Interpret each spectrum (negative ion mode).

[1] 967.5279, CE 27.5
{"ms2": {"71.0138": [83, "C3H3O2-"], "73.0295": [30, "C3H5O2-"], "75.0086": [36, "C2H3O3-"], "85.0294": [91, "C4H5O2-"], "87.0087": [23, "C3H3O3-"], "89.0244": [45, "C3H5O3-"], "99.0087": [60, "C4H3O3-"], "101.0244": [66, "C4H5O3-"], "113.0243": [90, "C5H5O3-"], "115.0399": [37, "C5H7O3-"], "131.0349": [40, "C5H7O4-"], "143.0350": [45, "C6H7O4-"], "205.0718": [28, "C8H13O6-"], "967.5276": [1000, "C50H79O18- precursor"]}}
Which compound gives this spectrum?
[M-H]- of C50H80O18; a weak lead is CC(=O)OC1CC(C)(C)CC2C3=CCC4C5(C)CCC(OC6OC(C(=O)O)C(O)C(O)C6OC6OC(CO)C(O)C(O)C6OC6OC(C)C(O)C(O)C6O)C(C)(C)C5CCC4(C)C3(C)CCC12C or something close to it. Class: Prenol lipids.

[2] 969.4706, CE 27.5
{"ms2": {"71.0138": [181, "C3H3O2-"], "85.0295": [90, "C4H5O2-"], "89.0244": [101, "C3H5O3-"], "101.0244": [154, "C4H5O3-"], "113.0244": [236, "C5H5O3-"], "119.0348": [49, "C4H7O4-"], "761.4477": [110, "C42H65O12-"], "779.4607": [88, "C42H67O13-"], "821.4691": [445, "C44H69O14-"], "839.4818": [271, "C44H71O15-"], "881.4915": [1000, "C46H73O16-"], "969.4745": [85, "C48H73O20- precursor"]}}
Which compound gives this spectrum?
C48H73O20-; most likely C48H74O20 as [M-H]-. No structure assigned.

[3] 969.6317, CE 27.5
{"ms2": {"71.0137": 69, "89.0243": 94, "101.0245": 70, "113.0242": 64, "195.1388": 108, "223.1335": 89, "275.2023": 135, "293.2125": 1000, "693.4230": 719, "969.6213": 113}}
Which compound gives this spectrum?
Small ions: 113.0242 C5H5O3-, 101.0245 C4H5O3-, 89.0243 C3H5O3-, 71.0137 C3H3O2-.

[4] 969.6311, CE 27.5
{"ms2": {"89.0244": [50, "C3H5O3-"], "277.2174": [1000, "C18H29O2-"], "291.2337": [45, "C19H31O2-"], "311.2206": 43, "319.2286": [52, "C20H31O3-"], "631.3837": 84, "649.3965": [78, "C36H57O10-"], "909.6115": [403, "C54H85O11-"]}}
Identity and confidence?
Best ion formula, uncertain: C56H89O13-.

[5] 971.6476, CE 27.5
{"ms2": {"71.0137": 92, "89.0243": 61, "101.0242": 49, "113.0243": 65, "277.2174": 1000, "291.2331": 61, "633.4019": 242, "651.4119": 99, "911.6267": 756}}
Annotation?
Neutral losses: C2H4O2 to 911.6267. Small ions: 113.0243 C5H5O3-, 89.0243 C3H5O3-, 71.0137 C3H3O2-.

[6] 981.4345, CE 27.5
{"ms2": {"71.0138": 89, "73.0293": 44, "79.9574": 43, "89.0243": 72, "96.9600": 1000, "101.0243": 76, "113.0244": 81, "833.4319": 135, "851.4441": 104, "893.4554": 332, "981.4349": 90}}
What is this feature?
Small ions: 113.0244 C5H5O3-, 101.0243 C4H5O3-, 89.0243 C3H5O3-, 71.0138 C3H3O2-.

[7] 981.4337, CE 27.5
{"ms2": {"71.0138": [218, "C3H3O2-"], "73.0294": [123, "C3H5O2-"], "85.0294": [100, "C4H5O2-"], "89.0243": [212, "C3H5O3-"], "95.0135": [40, "C5H3O2-"], "101.0243": [215, "C4H5O3-"], "113.0244": [251, "C5H5O3-"], "119.0349": [58, "C4H7O4-"], "773.4114": [98, "C42H61O13-"], "791.4218": [89, "C42H63O14-"], "833.4332": [459, "C44H65O15-"], "851.4440": [341, "C44H67O16-"], "893.4553": [1000, "C46H69O17-"], "981.4443": [40, "C48H69O21- precursor"]}}
Identity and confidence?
Best ion formula, uncertain: C48H69O21-.

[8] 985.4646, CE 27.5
{"ms2": {"71.0138": [158, "C3H3O2-"], "73.0294": [96, "C3H5O2-"], "85.0294": [90, "C4H5O2-"], "89.0244": [106, "C3H5O3-"], "101.0244": [137, "C4H5O3-"], "113.0244": [200, "C5H5O3-"], "837.4653": [286, "C44H69O15-"], "855.4754": [135, "C44H71O16-"], "897.4858": [1000, "C46H73O17-"], "985.4648": [66, "C48H73O21- precursor"]}}
Annotation?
C48H73O21-; most likely C48H74O21 as [M-H]-. No structure assigned. Class: Steroids and steroid derivatives.

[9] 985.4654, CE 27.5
{"ms2": {"71.0138": [197, "C3H3O2-"], "73.0294": [87, "C3H5O2-"], "85.0294": [119, "C4H5O2-"], "89.0243": [129, "C3H5O3-"], "95.0137": [42, "C5H3O2-"], "101.0244": [136, "C4H5O3-"], "113.0244": [289, "C5H5O3-"], "119.0350": [58, "C4H7O4-"], "777.4425": [89, "C42H65O13-"], "795.4547": [85, "C42H67O14-"], "837.4648": [432, "C44H69O15-"], "855.4756": [243, "C44H71O16-"], "897.4862": [1000, "C46H73O17-"], "985.4648": [90, "C48H73O21- precursor"]}}
Which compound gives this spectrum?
C48H73O21-; most likely C48H74O21 as [M-H]-. No structure assigned. Class: Steroids and steroid derivatives.

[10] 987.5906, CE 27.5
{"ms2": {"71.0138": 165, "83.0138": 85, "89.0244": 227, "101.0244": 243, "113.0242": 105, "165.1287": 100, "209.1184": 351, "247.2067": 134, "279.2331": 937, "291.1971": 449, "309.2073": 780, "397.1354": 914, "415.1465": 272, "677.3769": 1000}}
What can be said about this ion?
Small ions: 165.1287 C11H17O-, 113.0242 C5H5O3-, 101.0244 C4H5O3-, 89.0244 C3H5O3-, 83.0138 C4H3O2-, 71.0138 C3H3O2-.

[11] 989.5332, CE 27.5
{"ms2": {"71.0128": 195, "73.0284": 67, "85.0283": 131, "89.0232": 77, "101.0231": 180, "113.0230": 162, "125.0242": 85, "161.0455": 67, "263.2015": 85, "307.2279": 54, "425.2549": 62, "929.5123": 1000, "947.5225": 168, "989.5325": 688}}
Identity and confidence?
Neutral losses: C2H2O to 947.5225, C2H4O2 to 929.5123. Small ions: 125.0242 C6H5O3-.

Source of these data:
Organism listed for the study: Astragalus membranaceus
Instrument: Q Exactive
Study: Reference metabolome of Astragalus membranaceus, several tissues, redundant spectra removed
